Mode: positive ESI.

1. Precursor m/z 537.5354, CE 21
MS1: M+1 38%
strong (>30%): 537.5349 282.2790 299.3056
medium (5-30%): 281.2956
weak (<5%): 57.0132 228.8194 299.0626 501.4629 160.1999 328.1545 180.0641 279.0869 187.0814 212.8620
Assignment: [M+H]+ of C34H68N2O2; probably N-[2-(hexadecanoylamino)ethyl]hexadecanamide, CCCCCCCCCCCCCCCC(=O)NCCNC(=O)CCCCCCCCCCCCCCC or a near isomer. Likely class: Fatty Acyls. (p = 0.71). It comes off at 15.9 min.
Candidates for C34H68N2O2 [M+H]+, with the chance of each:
- N-[2-(hexadecanoylamino)ethyl]hexadecanamide, CCCCCCCCCCCCCCCC(=O)NCCNC(=O)CCCCCCCCCCCCCCC (0.71)
- 2-hexyl-N-[2-(2-hexyldecanoylamino)ethyl]decanamide, CCCCCCCCC(CCCCCC)C(=O)NCCNC(=O)C(CCCCCC)CCCCCCCC (0.04)
- none of these (0.25)
Peak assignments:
- 537.5349 C34H69N2O2+ (precursor)
- 299.3056 C18H39N2O+
- 282.2790 C18H36NO+
- 281.2956 C18H37N2+

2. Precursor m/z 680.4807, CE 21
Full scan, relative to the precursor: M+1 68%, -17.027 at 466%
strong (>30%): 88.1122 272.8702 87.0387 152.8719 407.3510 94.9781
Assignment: The ion is C42H67NO4P+. This ion alone may not settle the call. It comes off at 16.1 min.

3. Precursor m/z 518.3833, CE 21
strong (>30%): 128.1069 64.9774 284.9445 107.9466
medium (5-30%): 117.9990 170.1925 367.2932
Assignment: Ion formula probably C31H52NO5+. This scan alone may not settle the call. Some main peaks are unassigned, so the spectrum may be mixed. It comes off at 16.1 min.

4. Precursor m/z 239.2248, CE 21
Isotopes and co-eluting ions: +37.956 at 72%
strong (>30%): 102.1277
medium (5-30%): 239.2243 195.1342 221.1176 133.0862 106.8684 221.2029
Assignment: No confident match or formula. It comes off at 16.1 min.

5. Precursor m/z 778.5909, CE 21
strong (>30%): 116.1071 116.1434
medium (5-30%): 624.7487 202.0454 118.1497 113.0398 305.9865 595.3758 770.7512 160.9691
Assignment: No confident match or formula. The spectrum may be mixed. It comes off at 15.9 min.

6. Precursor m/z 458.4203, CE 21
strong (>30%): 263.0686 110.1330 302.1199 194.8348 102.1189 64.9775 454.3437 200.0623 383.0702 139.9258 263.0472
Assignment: Ion formula probably C27H56NO4+. This scan alone may not settle the call. Some main peaks are unassigned, so the spectrum may be mixed. It comes off at 16.1 min.

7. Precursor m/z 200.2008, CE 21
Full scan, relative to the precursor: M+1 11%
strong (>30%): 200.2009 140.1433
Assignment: C12H26NO+; most likely C12H25NO as [M+H]+. No structure assigned. (p = 0.88). It comes off at 16.2 min.
Peak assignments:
- 200.2009 C12H26NO+ (precursor)
- 140.1433 C9H18N+

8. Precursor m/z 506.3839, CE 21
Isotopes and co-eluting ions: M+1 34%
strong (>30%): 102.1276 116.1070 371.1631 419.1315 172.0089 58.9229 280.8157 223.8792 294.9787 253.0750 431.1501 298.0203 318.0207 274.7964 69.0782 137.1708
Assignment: Ion formula probably C30H52NO5+. Some main peaks are unassigned, so the spectrum may be mixed. It comes off at 16.0 min.

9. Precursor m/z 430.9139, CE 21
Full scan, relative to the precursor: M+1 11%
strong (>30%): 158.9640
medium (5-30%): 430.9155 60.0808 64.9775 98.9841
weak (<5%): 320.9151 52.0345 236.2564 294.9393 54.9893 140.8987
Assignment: Reads as inorganic or metal-containing ion. This scan alone may not settle the call. (p = 0.78). It comes off at 16.2 min.

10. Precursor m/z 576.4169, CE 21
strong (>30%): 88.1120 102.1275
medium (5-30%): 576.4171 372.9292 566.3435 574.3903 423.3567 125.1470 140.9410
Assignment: Not annotated. It comes off at 16.1 min.

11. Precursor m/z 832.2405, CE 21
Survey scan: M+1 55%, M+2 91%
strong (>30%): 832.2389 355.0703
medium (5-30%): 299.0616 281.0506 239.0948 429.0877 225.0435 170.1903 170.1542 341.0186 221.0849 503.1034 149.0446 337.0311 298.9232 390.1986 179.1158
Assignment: Unknown. It comes off at 15.9 min.

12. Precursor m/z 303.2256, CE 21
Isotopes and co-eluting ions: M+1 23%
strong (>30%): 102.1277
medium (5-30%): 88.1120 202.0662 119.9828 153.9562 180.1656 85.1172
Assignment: No confident match or formula. It comes off at 15.9 min.

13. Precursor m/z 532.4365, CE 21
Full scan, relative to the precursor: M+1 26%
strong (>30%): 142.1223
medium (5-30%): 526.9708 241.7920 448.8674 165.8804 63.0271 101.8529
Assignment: Ion formula probably C33H58NO4+. This scan alone may not settle the call. Some main peaks are unassigned, so the spectrum may be mixed. It comes off at 16.1 min.

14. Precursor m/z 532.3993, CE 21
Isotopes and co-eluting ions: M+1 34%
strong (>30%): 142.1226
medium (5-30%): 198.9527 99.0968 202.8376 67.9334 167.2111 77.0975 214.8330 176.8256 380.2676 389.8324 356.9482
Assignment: Ion formula probably C32H54NO5+. This scan alone may not settle the call. Some main peaks are unassigned, so the spectrum may be mixed. It comes off at 16.0 min.

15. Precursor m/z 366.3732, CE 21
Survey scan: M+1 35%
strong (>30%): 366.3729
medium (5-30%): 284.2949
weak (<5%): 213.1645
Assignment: The ion is C24H48NO+. This scan alone may not settle the call. (p = 0.93). It comes off at 16.1 min.
Peak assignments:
- 366.3729 C24H48NO+ (precursor)
- 284.2949 C18H38NO+

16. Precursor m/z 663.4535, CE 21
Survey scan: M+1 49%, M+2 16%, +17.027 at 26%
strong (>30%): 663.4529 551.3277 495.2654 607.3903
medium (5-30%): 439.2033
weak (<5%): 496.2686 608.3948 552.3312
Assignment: Likely Tris(2,4-di-tert-butylphenyl)phosphate, CC(C)(C)c1ccc(OP(=O)(Oc2ccc(C(C)(C)C)cc2C(C)(C)C)Oc2ccc(C(C)(C)C)cc2C(C)(C)C)c(C(C)(C)C)c1 (C42H63O4P, [M+H]+). Likely class: Organic phosphoric acids and derivatives. (p = 0.81). It comes off at 16.1 min.
Candidates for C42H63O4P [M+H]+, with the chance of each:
- Tris(2,4-di-tert-butylphenyl)phosphate, CC(C)(C)c1ccc(OP(=O)(Oc2ccc(C(C)(C)C)cc2C(C)(C)C)Oc2ccc(C(C)(C)C)cc2C(C)(C)C)c(C(C)(C)C)c1 (0.81)
- none of these (0.19)
Peak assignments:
- 663.4529 C42H64O4P+ (precursor)
- 607.3903 C38H56O4P+
- 551.3277 C34H48O4P+
- 495.2654 C30H40O4P+
- 439.2033 C26H32O4P+

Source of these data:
Organism: Homo sapiens; human cytomegalovirus
MS platform: Thermo Orbitrap Exploris 240
Study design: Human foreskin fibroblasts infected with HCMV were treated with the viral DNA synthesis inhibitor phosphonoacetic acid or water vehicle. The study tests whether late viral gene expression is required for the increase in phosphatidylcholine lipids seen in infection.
Method: positive mode, reversed phase C18
Time: 72 hours post infection
Strain: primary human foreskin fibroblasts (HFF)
Treatment: HCMV infection with vehicle (water)
Material: cultured primary fibroblast cells
Title: Measuring PC lipids in HCMV infected fibroblasts treated with phosphonoacetic acid (PAA).
